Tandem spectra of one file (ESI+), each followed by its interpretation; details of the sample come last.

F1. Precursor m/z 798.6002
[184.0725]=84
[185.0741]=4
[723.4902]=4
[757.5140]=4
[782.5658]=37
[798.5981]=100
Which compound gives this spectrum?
Tentative composition C45H85NO8P+. This scan alone may not settle the call. Estimated probability 0.82. Observed at 3746 s.
Annotated peaks: 798.5981 = C45H85NO8P+ (precursor) | 782.5658 = C44H81NO8P+ | 184.0725 = C5H15NO4P+

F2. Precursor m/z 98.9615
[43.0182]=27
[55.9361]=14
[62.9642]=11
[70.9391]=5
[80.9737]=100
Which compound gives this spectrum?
Reads as inorganic or metal-containing ion. Estimated probability 0.80. Observed at 3766 s.

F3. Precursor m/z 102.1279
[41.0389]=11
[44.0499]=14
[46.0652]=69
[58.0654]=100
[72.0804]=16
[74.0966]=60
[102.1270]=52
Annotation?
[M+H]+ of C6H15N; a weak lead is Triethylamine, CCN(CC)CC or something close to it. Estimated probability 0.50. Observed at 3821 s.
Structure candidates for C6H15N [M+H]+, most likely first: Triethylamine, CCN(CC)CC (48%) | other (52%)
Annotated peaks: 102.1270 = C6H16N+ (precursor) | 74.0966 = C4H12N+ | 72.0804 = C4H10N+ | 58.0654 = C3H8N+ | 46.0652 = C2H8N+ | 44.0499 = C2H6N+ | 41.0389 = C3H5+

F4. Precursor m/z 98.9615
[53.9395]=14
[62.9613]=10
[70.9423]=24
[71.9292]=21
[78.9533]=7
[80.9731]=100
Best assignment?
Reads as inorganic or metal-containing ion. Estimated probability 0.80. Observed at 3841 s.

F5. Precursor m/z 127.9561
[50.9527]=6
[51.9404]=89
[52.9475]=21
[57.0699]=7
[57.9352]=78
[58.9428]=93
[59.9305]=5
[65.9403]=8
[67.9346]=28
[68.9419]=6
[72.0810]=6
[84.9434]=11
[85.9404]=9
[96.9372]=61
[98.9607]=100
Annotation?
Reads as inorganic or metal-containing ion. Estimated probability 0.80. Observed at 3845 s.

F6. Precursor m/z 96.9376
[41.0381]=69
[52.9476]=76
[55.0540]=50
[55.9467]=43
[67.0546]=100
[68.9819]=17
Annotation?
Precursor loses CO2 to 52.9476. Observed at 3847 s.

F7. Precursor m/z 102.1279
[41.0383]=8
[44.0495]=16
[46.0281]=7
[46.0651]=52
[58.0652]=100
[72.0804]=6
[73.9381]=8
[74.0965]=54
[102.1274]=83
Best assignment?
[M+H]+ of C6H15N; a weak lead is Triethylamine, CCN(CC)CC or something close to it. Estimated probability 0.50. Observed at 3859 s.
Structure candidates for C6H15N [M+H]+, most likely first: Triethylamine, CCN(CC)CC (48%) | other (52%)
Annotated peaks: 102.1274 = C6H16N+ (precursor) | 74.0965 = C4H12N+ | 72.0804 = C4H10N+ | 58.0652 = C3H8N+ | 46.0651 = C2H8N+ | 44.0495 = C2H6N+ | 41.0383 = C3H5+

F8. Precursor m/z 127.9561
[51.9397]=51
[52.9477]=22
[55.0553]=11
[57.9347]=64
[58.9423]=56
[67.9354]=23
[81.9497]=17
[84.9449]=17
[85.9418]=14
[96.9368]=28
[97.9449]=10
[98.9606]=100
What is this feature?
Reads as inorganic or metal-containing ion. Estimated probability 0.80. Observed at 3868 s.

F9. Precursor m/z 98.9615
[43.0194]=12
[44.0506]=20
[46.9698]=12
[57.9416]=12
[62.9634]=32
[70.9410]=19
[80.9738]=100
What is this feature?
Reads as inorganic or metal-containing ion. Estimated probability 0.80. Observed at 3874 s.

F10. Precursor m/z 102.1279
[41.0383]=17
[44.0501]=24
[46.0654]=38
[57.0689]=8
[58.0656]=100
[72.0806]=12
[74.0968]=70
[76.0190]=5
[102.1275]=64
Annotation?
[M+H]+ of C6H15N; a weak lead is Triethylamine, CCN(CC)CC or something close to it. Estimated probability 0.50. Observed at 3894 s.
Structure candidates for C6H15N [M+H]+, most likely first: Triethylamine, CCN(CC)CC (47%) | other (53%)
Annotated peaks: 102.1275 = C6H16N+ (precursor) | 74.0968 = C4H12N+ | 72.0806 = C4H10N+ | 58.0656 = C3H8N+ | 57.0689 = C4H9+ | 46.0654 = C2H8N+ | 44.0501 = C2H6N+ | 41.0383 = C3H5+

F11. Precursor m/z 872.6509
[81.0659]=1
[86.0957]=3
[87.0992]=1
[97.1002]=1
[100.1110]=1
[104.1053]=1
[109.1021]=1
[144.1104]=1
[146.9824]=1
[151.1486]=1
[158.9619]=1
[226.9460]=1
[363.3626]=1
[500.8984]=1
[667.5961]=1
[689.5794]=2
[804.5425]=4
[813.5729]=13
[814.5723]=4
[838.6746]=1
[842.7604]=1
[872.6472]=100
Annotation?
Ion C50H92NNaO7P+, likely [M+Na]+ of C50H92NO7P; structure open. This scan alone may not settle the call. Estimated probability 0.86. Observed at 3895 s.
Annotated peaks: 872.6472 = C50H92NNaO7P+ (precursor) | 814.5723 = C46H82NNaO7P+ | 813.5729 = C47H83NaO7P+ | 363.3626 = C25H47O+ | 151.1486 = C11H19+ | 146.9824 = C2H5NaO4P+ | 100.1110 = C6H14N+ | 97.1002 = C7H13+ | 86.0957 = C5H12N+

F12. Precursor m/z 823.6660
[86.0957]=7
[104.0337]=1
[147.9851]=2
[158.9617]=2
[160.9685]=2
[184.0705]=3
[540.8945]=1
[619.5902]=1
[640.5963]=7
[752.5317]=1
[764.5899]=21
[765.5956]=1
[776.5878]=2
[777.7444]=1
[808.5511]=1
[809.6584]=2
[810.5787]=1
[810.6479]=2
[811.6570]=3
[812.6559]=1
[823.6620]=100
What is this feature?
Probably SM 41:1;O2, C46H93N2O6P, as [M+Na]+. Estimated probability 0.76. Observed at 3896 s.
Annotated peaks: 823.6620 = C46H93N2NaO6P+ (precursor) | 764.5899 = C43H84NNaO6P+ | 104.0337 = C3H6NO3+ | 86.0957 = C5H12N+

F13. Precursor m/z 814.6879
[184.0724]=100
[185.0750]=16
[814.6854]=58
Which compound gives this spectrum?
Probably SM 42:2;O2, C47H93N2O6P, as [M+H]+. The selected precursor is its M+1 isotope peak. Estimated probability 0.87. Observed at 3899 s.

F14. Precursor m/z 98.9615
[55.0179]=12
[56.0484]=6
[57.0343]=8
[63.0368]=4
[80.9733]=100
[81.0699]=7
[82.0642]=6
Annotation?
Reads as inorganic or metal-containing ion. Estimated probability 0.80. Observed at 3909 s.

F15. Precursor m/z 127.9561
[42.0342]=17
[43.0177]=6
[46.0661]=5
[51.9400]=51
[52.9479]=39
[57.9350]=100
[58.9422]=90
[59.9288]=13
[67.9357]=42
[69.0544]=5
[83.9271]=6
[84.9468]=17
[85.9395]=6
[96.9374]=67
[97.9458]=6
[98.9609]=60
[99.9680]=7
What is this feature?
Reads as inorganic or metal-containing ion. Estimated probability 0.80. Observed at 3911 s.

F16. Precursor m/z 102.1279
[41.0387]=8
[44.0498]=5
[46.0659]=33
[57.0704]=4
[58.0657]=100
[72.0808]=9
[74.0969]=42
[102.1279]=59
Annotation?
[M+H]+ of C6H15N; a weak lead is Triethylamine, CCN(CC)CC or something close to it. Estimated probability 0.50. Observed at 3927 s.
Structure candidates for C6H15N [M+H]+, most likely first: Triethylamine, CCN(CC)CC (48%) | other (52%)
Annotated peaks: 102.1279 = C6H16N+ (precursor) | 74.0969 = C4H12N+ | 72.0808 = C4H10N+ | 58.0657 = C3H8N+ | 57.0704 = C4H9+ | 46.0659 = C2H8N+ | 44.0498 = C2H6N+ | 41.0387 = C3H5+

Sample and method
Species: Homo sapiens
MS platform: 6545 Q-TOF LC/MS
Data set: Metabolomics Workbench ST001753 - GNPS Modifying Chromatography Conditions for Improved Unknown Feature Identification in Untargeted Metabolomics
Keywords: GNPS
Repository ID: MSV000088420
